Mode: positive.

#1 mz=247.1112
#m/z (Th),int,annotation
55.055,38,
70.065,1000,C4H8N+
71.069,33,
72.081,939,C4H10N+
84.044,342,C4H6NO+
84.081,206,C5H10N+
86.097,234,C5H12N+
118.086,542,C5H12NO2+
129.102,164,C6H13N2O+
130.050,160,C5H8NO3+
130.086,110,C6H12NO2+
131.058,53,
136.076,100,C8H10NO+
147.113,177,C6H15N2O2+ (loss of C4H4OS)
156.102,33,
182.118,44,C10H16NO2+ (loss of H3NOS)
184.097,190,C9H14NO3+ (loss of CH5NS)
200.128,186,C10H18NO3+ (loss of HNS)
201.132,45,
228.122,97,
230.102,108,
247.108,160,C10H19N2O3S+ precursor
Interpretation: Likely Prolyl-Methionine, CSCCC(NC(=O)C1CCCN1)C(=O)O or a close isomer (C10H18N2O3S, [M+H]+). (p = 0.71). Retention 0.5 min.
Ranked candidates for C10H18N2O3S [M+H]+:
  71% Prolyl-Methionine, CSCCC(NC(=O)C1CCCN1)C(=O)O
  29% other

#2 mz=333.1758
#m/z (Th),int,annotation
60.045,697,C2H6NO+
70.065,420,C4H8N+
72.081,127,C4H10N+
84.045,103,C4H6NO+
84.081,639,C5H10N+
86.097,1000,C5H12N+
87.055,126,C3H7N2O+
115.050,100,C4H7N2O2+
120.080,86,C8H10N+
129.102,536,C6H13N2O+
130.086,227,C6H12NO2+
132.102,91,C6H14NO2+
147.113,365,C6H15N2O2+
157.061,325,C6H9N2O3+
159.092,125,C10H11N2+
159.113,85,C7H15N2O2+
174.088,239,C6H12N3O3+
201.087,117,C8H13N2O4+
202.082,381,C7H12N3O4+
215.139,230,C10H19N2O3+
243.134,112,C11H19N2O4+ (loss of C2H6N2O2)
270.145,236,C12H20N3O4+ (loss of CH5NO2)
Interpretation: C13H25N4O6+; most likely C13H24N4O6 as [M+H]+. No structure assigned. (p = 0.83). Retention 0.6 min.

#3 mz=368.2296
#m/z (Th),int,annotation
70.065,91,C4H8N+
72.081,87,C4H10N+
84.045,42,C4H6NO+
84.081,101,C5H10N+
86.097,91,C5H12N+
110.071,1000,C5H8N3+
129.102,81,C6H13N2O+
136.076,89,C8H10NO+
138.066,55,C6H8N3O+
156.077,232,C6H10N3O2+
164.118,212,C9H14N3+
182.082,50,C9H12NO3+
209.140,541,C10H17N4O+
236.985,49,
237.135,413,C11H17N4O2+
251.148,56,
256.090,66,
Interpretation: C17H30N5O4+; most likely C17H29N5O4 as [M+H]+. No structure assigned. (p = 0.98). Retention 0.6 min.
Ranked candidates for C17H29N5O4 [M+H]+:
  17% CCC(C)C(NC(=O)C(NC(=O)C(N)Cc1cnc[nH]1)C(C)C)C(=O)O
  6% CC(C)CC(NC(=O)C(NC(=O)C(N)Cc1cnc[nH]1)C(C)C)C(=O)O
  77% other

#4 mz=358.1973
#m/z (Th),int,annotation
70.065,1000,C4H8N+
72.081,115,C4H10N+
84.045,105,C4H6NO+
84.081,214,C5H10N+
86.096,467,C5H12N+
87.056,55,C3H7N2O+
92.110,51,
112.906,56,
129.103,134,C6H13N2O+
132.102,59,C6H14NO2+
183.150,94,C10H19N2O+
210.157,59,
245.113,609,C10H17N2O5+
247.784,55,
281.227,61,
358.199,100,C16H28N3O6+ precursor
Interpretation: Tentatively Ile-Pro-Glu, CCC(C)C(N)C(=O)N1CCCC1C(=O)NC(CCC(=O)O)C(=O)O or a related isomer (C16H27N3O6, [M+H]+). (p = 0.52). Retention 0.8 min.
Ranked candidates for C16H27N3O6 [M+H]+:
  13% Ile-Pro-Glu, CCC(C)C(N)C(=O)N1CCCC1C(=O)NC(CCC(=O)O)C(=O)O
  10% Leu-Pro-Glu, CC(C)CC(N)C(=O)N1CCCC1C(=O)NC(CCC(=O)O)C(=O)O
  77% other

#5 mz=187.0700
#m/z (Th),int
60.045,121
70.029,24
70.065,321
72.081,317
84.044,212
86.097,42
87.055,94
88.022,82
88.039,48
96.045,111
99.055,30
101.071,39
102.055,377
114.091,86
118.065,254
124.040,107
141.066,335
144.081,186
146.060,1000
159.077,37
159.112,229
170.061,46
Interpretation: Mass differences fit CH2O2 to 141.066. Low-mass fragments fit 141.066 C6H9N2O2+, 124.040 C6H6NO2+, 118.065 C8H8N+, 102.055 C4H8NO2+, 96.045 C5H6NO+, 87.055 C3H7N2O+, 84.044 C4H6NO+, 72.081 C4H10N+, 70.065 C4H8N+, 60.045 C2H6NO+. Often a marker: 84.044 (glutamate or glutamine fragment), 70.065 (proline immonium); isomers are possible. Retention 0.8 min.

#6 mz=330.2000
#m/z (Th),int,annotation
60.045,97,C2H6NO+
68.891,52,
70.065,1000,C4H8N+
74.060,67,C3H8NO+
83.109,69,
84.045,64,C4H6NO+
84.081,145,C5H10N+
86.096,680,C5H12N+
126.056,109,C6H8NO2+
129.103,93,C6H13N2O+
132.102,224,C6H14NO2+
183.150,72,C10H19N2O+
207.920,62,
217.118,833,C9H17N2O4+
330.201,81,C15H28N3O5+ precursor
Interpretation: C15H28N3O5+; most likely C15H27N3O5 as [M+H]+. No structure assigned. (p = 0.71). Retention 0.9 min.
Ranked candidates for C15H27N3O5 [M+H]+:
  7% Ile-Pro-Thr, CCC(C)C(N)C(=O)N1CCCC1C(=O)NC(C(=O)O)C(C)O
  3% Leu-Pro-Thr, CC(C)CC(N)C(=O)N1CCCC1C(=O)NC(C(=O)O)C(C)O
  90% other

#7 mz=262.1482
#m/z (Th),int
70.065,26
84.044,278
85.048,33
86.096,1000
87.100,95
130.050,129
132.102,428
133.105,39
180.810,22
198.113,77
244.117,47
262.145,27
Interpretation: C11H21N2O5+; most likely C11H20N2O5 as [M+H]+. No structure assigned. What was isolated is the M+1 isotope of that ion. (p = 0.88). Retention 1.1 min.

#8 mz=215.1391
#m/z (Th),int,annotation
61.968,55,
70.065,1000,C4H8N+
72.081,78,C4H10N+
74.088,67,
84.081,75,C5H10N+
84.960,171,
85.040,169,C3H5N2O+
86.096,146,C5H12N+
132.875,68,
157.026,576,
158.927,121,
176.939,309,
188.229,75,
204.934,94,
215.139,291,C10H19N2O3+ precursor
Interpretation: C10H19N2O3+; most likely C10H18N2O3 as [M+H]+. No structure assigned. Class: Carboxylic acids and derivatives. A better scan would help confirm this. (p = 0.91). Retention 1.4 min.
Ranked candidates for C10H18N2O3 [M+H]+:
  21% H-Pro-Val-OH, CC(C)C(NC(=O)C1CCCN1)C(=O)O
  79% other

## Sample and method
Species: Rattus
Acquired on: Q Exactive
Preparation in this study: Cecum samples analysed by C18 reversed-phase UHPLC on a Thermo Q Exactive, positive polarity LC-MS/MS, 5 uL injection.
Material: cecum
Method: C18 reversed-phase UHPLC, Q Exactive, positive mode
Project: SEED - Rat Cecum
Keywords: SEED, CMI, rat, cecum
